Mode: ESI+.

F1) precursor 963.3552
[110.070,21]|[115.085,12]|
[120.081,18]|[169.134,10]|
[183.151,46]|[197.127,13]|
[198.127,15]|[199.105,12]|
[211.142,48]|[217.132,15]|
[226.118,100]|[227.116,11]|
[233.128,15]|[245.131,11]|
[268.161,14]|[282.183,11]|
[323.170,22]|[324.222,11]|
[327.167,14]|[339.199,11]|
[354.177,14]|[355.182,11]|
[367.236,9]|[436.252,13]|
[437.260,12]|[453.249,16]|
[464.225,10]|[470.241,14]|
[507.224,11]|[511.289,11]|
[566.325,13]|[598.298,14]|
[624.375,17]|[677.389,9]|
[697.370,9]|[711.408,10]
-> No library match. Formula: undetermined. Fragments with one fitting formula: 169.134 C9H17N2O+, 120.081 C8H10N+. Possible markers: 120.081 (phenylalanine immonium). tR 306 s.

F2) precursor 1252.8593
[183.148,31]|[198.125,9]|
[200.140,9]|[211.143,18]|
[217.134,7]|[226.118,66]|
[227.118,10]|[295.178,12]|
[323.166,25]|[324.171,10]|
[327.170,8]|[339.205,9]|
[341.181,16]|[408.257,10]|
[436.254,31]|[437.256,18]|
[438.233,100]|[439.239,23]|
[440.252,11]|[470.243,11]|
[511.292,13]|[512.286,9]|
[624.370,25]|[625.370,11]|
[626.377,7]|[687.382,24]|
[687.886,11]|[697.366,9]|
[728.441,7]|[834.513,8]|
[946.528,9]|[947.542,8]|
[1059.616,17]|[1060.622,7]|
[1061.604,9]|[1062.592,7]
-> Best ion formula, uncertain: C64H115N11NaO12+. tR 299 s.
Chance of each structure for C64H115N11O12 [M+Na]+: CCC=CCC(C)C(O)C1C(=O)NC(CC)C(=O)N(C)CC(=O)N(C)C(CC(C)C)C(=O)NC(C(C)C)C(=O)N(C)C(CC(C)C)C(=O)NC(CC)C(=O)NC(C)C(=O)N(C)C(CC(C)C)C(=O)N(C)C(CC(C)C)C(=O)N(C)C(C(C)C)C(=O)N1C (0.04); CC=CCC(C)C(O)C1C(=O)NC(CC)C(=O)N(C)CC(=O)N(C)C(CC(C)C)C(=O)NC(C(C)C)C(=O)N(C)C(CC(C)C)C(=O)NC(C(C)C)C(=O)NC(C)C(=O)N(C)C(CC(C)C)C(=O)N(C)C(CC(C)C)C(=O)N(C)C(C(C)C)C(=O)N1C (0.03); CC=CCC(C)C(OCC)C1C(=O)NC(CC)C(=O)N(C)CC(=O)N(C)C(CC(C)C)C(=O)NC(C(C)C)C(=O)N(C)C(CC(C)C)C(=O)NC(C)C(=O)NC(C)C(=O)N(C)C(CC(C)C)C(=O)N(C)C(CC(C)C)C(=O)N(C)C(C(C)C)C(=O)N1C (0.03); none of these (0.90)
Annotated peaks: 227.118: C14H15N2O+; 226.118: C10H16N3O3+; 217.134: C13H17N2O+; 211.143: C11H19N2O2+; 200.140: C9H18N3O2+; 198.125: C12H17NNa+

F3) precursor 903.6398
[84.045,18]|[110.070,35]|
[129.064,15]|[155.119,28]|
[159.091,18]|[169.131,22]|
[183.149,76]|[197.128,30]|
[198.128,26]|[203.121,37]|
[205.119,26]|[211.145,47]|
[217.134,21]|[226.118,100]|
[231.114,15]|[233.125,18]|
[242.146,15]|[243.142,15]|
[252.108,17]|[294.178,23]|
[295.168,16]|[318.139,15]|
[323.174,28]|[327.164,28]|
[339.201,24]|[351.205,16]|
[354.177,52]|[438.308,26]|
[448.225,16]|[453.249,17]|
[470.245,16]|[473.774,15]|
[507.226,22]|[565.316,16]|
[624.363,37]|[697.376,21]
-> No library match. Formula: undetermined. Fragments with one fitting formula: 155.119 C8H15N2O+, 84.045 C4H6NO+. Possible markers: 84.045 (glutamate or glutamine fragment). tR 313 s.

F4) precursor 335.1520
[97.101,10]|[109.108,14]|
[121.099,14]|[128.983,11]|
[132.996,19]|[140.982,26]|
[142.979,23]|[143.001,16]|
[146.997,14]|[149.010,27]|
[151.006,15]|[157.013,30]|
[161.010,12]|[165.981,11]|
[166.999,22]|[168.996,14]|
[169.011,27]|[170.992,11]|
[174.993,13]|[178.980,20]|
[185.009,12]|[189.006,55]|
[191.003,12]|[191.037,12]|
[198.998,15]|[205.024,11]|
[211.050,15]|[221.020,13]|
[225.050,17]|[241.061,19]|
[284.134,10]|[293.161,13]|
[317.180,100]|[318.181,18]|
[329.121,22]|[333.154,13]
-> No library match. Formula: undetermined. Fragments with one fitting formula: 97.101 C7H13+. tR 463 s.

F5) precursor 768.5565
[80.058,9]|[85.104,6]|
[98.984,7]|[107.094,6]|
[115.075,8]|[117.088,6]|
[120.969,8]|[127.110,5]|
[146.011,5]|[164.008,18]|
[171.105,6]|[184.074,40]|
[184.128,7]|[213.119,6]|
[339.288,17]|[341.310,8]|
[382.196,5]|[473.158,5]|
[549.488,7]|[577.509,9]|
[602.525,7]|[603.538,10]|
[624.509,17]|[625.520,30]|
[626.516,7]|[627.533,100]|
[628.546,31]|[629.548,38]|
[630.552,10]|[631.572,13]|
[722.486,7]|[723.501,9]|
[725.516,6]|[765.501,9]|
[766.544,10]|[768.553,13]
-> Best ion formula, uncertain: C43H79NO8P+. tR 573 s.
Annotated peaks: 768.553: C43H79NO8P+ (precursor); 629.548: C41H73O4+ (loss of C2H6NO4P); 627.533: C41H71O4+ (loss of C2H8NO4P); 626.516: C40H68NO4+ (loss of C3H11O4P); 602.525: C35H73NO4P+ (loss of C8H6O4); 549.488: C35H65O4+; 339.288: C21H39O3+; 184.074: C5H15NO4P+; 120.969: C2H2O4P+; 115.075: C6H11O2+; 98.984: H4O4P+

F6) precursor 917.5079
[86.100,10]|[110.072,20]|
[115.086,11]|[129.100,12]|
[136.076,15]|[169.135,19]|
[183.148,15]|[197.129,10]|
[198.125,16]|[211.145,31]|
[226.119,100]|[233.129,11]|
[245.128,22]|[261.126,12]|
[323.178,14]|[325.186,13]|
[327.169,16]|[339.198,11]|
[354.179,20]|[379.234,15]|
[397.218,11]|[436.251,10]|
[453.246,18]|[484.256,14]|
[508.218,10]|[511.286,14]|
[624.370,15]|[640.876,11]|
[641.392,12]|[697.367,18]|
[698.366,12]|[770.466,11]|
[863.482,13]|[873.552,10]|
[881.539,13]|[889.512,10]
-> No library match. Formula: undetermined. Neutral losses: CO to 889.512. Fragments with one fitting formula: 136.076 C8H10NO+, 115.086 C5H11N2O+. tR 327 s.

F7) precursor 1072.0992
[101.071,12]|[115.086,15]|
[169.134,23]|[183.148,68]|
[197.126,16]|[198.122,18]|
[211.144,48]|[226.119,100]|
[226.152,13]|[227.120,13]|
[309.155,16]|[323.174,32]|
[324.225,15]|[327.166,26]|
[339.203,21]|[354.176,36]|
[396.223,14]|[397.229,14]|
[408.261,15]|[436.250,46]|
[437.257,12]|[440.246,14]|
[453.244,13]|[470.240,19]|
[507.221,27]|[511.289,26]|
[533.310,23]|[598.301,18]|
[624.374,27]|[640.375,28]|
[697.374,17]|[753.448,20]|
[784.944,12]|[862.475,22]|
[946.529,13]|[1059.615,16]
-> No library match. Formula: undetermined. Fragments with one fitting formula: 169.134 C9H17N2O+, 115.086 C5H11N2O+, 101.071 C4H9N2O+. tR 312 s.

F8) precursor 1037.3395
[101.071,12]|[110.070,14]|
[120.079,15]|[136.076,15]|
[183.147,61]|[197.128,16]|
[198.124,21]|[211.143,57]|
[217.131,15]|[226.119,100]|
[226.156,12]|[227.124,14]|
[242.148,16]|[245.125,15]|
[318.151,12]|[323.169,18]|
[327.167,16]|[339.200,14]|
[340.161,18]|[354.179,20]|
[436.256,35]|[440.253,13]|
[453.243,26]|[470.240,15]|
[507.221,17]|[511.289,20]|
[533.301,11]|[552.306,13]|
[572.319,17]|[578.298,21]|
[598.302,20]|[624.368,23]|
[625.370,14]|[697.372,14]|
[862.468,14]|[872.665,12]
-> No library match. Formula: undetermined. Fragments with one fitting formula: 136.076 C8H10NO+, 101.071 C4H9N2O+. tR 302 s.

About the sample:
Sample origin: Homo sapiens
Instrument: maXis
Extract: methanol-water (4:1)
Material: breast milk
Clinical group: healthy
Method: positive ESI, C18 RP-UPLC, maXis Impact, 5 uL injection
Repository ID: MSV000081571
